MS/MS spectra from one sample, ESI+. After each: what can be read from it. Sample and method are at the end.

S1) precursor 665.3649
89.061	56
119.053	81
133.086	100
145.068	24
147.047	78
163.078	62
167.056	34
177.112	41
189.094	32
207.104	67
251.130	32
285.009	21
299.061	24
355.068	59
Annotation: Small ions: 89.061 C4H9O2+. Often a marker: 89.061 (polyethylene glycol unit); isomers are possible. Retention 7.6 min.

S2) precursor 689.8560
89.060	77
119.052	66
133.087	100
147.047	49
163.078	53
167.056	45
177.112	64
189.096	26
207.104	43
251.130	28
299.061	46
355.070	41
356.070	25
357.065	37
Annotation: Small ions: 89.060 C4H9O2+. Often a marker: 89.060 (polyethylene glycol unit); isomers are possible. Retention 7.6 min.

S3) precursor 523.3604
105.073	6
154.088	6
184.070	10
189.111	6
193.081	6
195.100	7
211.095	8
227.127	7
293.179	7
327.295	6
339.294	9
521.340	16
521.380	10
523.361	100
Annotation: Not annotated. Retention 7.8 min.

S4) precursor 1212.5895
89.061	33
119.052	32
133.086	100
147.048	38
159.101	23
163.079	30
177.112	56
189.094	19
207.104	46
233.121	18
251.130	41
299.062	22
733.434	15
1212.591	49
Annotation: No confident match or formula. Retention 7.8 min.

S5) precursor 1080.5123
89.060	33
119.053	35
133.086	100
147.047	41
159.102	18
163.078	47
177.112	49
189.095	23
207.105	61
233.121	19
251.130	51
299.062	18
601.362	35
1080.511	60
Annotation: Small ions: 89.060 C4H9O2+. Often a marker: 89.060 (polyethylene glycol unit); isomers are possible. Retention 7.8 min.

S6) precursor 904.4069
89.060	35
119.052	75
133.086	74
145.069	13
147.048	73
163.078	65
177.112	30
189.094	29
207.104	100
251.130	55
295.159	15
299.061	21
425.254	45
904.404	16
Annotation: Small ions: 89.060 C4H9O2+. Often a marker: 89.060 (polyethylene glycol unit); isomers are possible. Retention 7.9 min.

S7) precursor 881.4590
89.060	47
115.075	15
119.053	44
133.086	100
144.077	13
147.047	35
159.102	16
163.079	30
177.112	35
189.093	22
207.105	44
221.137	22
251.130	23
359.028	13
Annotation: Small ions: 159.102 C8H15O3+, 89.060 C4H9O2+. Often a marker: 89.060 (polyethylene glycol unit); isomers are possible. Retention 8.0 min.

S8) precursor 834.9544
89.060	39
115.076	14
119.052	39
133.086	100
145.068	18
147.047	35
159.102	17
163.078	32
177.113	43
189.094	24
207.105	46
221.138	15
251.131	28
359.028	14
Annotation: Small ions: 159.102 C8H15O3+, 115.076 C6H11O2+, 89.060 C4H9O2+. Often a marker: 89.060 (polyethylene glycol unit); isomers are possible. Retention 8.0 min.

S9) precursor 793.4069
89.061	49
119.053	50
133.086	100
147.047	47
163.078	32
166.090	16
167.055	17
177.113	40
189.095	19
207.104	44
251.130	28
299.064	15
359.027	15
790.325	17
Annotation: Small ions: 89.061 C4H9O2+. Often a marker: 89.061 (polyethylene glycol unit); isomers are possible. Retention 8.1 min.

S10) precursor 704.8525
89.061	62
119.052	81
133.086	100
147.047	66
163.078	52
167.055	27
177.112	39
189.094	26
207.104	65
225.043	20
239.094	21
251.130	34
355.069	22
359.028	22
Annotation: Small ions: 89.061 C4H9O2+. Often a marker: 89.061 (polyethylene glycol unit); isomers are possible. Retention 8.1 min.

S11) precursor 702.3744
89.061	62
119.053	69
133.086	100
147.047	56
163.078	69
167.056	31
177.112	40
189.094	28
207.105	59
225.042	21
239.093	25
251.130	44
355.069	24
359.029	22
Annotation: Small ions: 89.061 C4H9O2+. Often a marker: 89.061 (polyethylene glycol unit); isomers are possible. Retention 8.1 min.

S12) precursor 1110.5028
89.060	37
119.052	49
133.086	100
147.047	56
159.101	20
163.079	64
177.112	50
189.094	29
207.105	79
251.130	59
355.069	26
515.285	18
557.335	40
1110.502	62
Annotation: Small ions: 89.060 C4H9O2+. Often a marker: 89.060 (polyethylene glycol unit); isomers are possible. Retention 8.3 min.

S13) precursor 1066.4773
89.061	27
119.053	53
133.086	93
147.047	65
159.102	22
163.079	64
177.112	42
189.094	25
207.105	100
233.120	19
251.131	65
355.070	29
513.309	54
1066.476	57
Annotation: Small ions: 89.061 C4H9O2+. Often a marker: 89.061 (polyethylene glycol unit); isomers are possible. Retention 8.3 min.

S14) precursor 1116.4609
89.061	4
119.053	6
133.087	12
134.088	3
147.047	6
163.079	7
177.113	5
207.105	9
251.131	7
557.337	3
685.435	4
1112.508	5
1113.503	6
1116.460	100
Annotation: No confident match or formula. Retention 8.3 min.

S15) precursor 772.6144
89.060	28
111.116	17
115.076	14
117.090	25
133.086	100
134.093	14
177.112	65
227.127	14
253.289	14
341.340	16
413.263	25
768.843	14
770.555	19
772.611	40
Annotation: Ion formula probably C40H86NO12+. Retention 8.3 min.
Assigned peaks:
m/z 89.060 C4H9O2+
m/z 115.076 C6H11O2+
m/z 117.090 C6H13O2+
m/z 227.127 C12H19O4+
m/z 253.289 C18H37+
m/z 341.340 C22H45O2+
m/z 772.611 C40H86NO12+ (precursor)

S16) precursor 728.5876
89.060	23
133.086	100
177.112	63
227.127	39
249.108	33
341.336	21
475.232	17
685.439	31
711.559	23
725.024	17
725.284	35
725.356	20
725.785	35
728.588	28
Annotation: Ion C38H82NO11+, likely [M+NH4]+ of C38H78O11; structure open. Retention 8.4 min.

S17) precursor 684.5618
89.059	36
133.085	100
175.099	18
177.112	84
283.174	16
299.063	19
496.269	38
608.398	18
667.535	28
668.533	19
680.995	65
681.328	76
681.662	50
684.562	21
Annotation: Ion C36H78NO10+, likely [M+NH4]+ of C36H74O10; structure open. Retention 8.4 min.

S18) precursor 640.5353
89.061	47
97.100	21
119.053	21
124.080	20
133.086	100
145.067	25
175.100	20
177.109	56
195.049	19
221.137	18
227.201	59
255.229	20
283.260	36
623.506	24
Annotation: Ion formula probably C34H74NO9+. Retention 8.4 min.

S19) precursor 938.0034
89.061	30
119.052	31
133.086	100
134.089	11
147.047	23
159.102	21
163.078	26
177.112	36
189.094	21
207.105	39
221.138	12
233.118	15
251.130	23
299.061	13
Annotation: Small ions: 159.102 C8H15O3+, 89.061 C4H9O2+. Often a marker: 89.061 (polyethylene glycol unit); isomers are possible. Retention 8.5 min.

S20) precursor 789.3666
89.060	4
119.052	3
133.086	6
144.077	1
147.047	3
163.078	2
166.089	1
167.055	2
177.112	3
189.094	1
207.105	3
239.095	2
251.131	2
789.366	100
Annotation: Small ions: 144.077 C5H10N3O2+, 89.060 C4H9O2+. Often a marker: 89.060 (polyethylene glycol unit); isomers are possible. Retention 8.6 min.

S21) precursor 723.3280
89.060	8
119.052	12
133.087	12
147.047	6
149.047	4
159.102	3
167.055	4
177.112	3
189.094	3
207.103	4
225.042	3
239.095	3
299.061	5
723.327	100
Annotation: Small ions: 159.102 C8H15O3+, 89.060 C4H9O2+. Often a marker: 89.060 (polyethylene glycol unit); isomers are possible. Retention 8.7 min.

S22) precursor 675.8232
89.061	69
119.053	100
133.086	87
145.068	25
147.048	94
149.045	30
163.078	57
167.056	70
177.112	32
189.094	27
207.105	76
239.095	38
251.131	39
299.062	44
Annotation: Small ions: 89.061 C4H9O2+. Often a marker: 89.061 (polyethylene glycol unit); isomers are possible. Retention 8.7 min.

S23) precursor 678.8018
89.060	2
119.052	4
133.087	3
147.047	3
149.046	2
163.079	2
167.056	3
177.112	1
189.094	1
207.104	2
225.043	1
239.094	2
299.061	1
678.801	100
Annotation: Small ions: 89.060 C4H9O2+. Often a marker: 89.060 (polyethylene glycol unit); isomers are possible. Retention 8.7 min.

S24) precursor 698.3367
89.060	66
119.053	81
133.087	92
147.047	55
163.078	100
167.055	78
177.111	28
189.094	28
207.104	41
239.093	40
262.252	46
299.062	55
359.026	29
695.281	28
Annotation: Small ions: 89.060 C4H9O2+. Often a marker: 89.060 (polyethylene glycol unit); isomers are possible. Retention 8.7 min.

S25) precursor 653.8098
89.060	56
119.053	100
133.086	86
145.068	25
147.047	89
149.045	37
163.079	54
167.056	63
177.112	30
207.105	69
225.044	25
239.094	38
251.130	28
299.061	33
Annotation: Small ions: 89.060 C4H9O2+. Often a marker: 89.060 (polyethylene glycol unit); isomers are possible. Retention 8.7 min.

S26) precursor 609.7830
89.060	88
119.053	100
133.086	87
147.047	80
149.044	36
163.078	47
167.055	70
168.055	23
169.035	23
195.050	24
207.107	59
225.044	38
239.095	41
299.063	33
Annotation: Small ions: 168.055 C10H6N3+, 89.060 C4H9O2+. Often a marker: 89.060 (polyethylene glycol unit); isomers are possible. Retention 8.7 min.

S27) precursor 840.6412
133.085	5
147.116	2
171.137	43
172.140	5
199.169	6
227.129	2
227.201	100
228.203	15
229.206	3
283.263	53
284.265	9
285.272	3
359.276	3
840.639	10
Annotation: Ion C44H90NO13+, likely [M+NH4]+ of C44H86O13; structure open. This scan alone may not settle the call. Retention 8.8 min.
Chance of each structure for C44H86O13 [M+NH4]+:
CCCCCCCCCCCC(=O)OCCOCCOCCOCCOCCOCCOCCOCCOCCOCCOC(=O)CCCCCCCCCCC: 0.36
CCCCCCCCCCCCCCCC(=O)OCCOCCOCCOCCOCCOCCOCCOCCOCCOCCOC(=O)CCCCCCC: 0.06
CCCCCCCCCCCCCC(=O)OCCOCCOCCOCCOCCOCCOCCOCCOCCOCCOC(=O)CCCCCCCCC (in silico): 0.03
something else: 0.55
Assigned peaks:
m/z 171.137 C10H19O2+
m/z 199.169 C12H23O2+
m/z 227.201 C14H27O2+
m/z 283.263 C18H35O2+
m/z 840.639 C44H90NO13+ (precursor)

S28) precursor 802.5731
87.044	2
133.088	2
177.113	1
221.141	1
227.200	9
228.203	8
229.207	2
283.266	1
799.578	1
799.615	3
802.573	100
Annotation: Ion formula probably C42H82NaO12+. What was isolated is the M+1 isotope of that ion. Retention 8.8 min.

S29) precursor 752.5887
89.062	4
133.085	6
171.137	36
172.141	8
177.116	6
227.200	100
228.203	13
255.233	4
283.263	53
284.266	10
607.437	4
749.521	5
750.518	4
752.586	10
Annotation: Ion formula probably C40H82NO11+. Retention 8.9 min.
Assigned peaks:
m/z 171.137 C10H19O2+
m/z 227.200 C14H27O2+
m/z 255.233 C16H31O2+
m/z 283.263 C18H35O2+
m/z 752.586 C40H82NO11+ (precursor)

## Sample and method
Organism: Homo sapiens
Acquired on: maXis
This injection: clinical group: transplant recipients, chronic illness; time: clinic visit; treatment: immunosuppressant therapy after organ transplant; method: reverse phase C18, ESI positive, maXis Impact HD; material: hand skin swab; extract: methanol 100%; side: Left
Study: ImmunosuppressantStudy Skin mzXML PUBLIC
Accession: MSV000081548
